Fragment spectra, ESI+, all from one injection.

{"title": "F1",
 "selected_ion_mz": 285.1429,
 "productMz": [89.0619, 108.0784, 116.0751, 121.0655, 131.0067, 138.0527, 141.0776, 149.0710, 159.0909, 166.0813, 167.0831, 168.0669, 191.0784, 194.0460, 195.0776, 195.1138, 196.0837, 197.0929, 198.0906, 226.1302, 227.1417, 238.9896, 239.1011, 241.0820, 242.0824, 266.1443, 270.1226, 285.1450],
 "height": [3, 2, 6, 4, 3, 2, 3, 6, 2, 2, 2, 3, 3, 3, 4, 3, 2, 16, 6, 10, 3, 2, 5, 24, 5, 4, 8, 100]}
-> Precursor loses C2H6O to 239.1011. Small ions: 141.0776 C5H9N4O+. Formula: undetermined. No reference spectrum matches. tR 0.8 min.

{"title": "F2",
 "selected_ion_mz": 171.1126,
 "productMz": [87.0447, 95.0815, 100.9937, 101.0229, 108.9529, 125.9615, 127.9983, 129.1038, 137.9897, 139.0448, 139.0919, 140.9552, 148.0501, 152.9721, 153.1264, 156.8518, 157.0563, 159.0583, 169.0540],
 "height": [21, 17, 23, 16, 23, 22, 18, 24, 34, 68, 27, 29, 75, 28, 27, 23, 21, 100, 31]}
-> Assigned ions: 129.1038 C6H13N2O+, 87.0447 C4H7O2+. Ion formula probably C8H15N2O2+. Some main peaks are unassigned, so the spectrum may be mixed. tR 0.9 min.

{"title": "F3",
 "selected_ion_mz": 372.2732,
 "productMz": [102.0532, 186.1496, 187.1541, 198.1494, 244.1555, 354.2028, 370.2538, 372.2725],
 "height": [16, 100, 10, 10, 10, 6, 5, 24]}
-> Ion formula probably C20H38NO5+. This scan alone may not settle the call. Estimated probability 0.77. tR 4.3 min.

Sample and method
Species: Homo sapiens
Acquired on: maXis
Study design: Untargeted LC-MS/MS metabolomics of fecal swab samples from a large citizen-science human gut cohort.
Clinical group: healthy
Material: feces
Extract: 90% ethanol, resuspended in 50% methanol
Dataset: AmericanGut3K dataset
Accession: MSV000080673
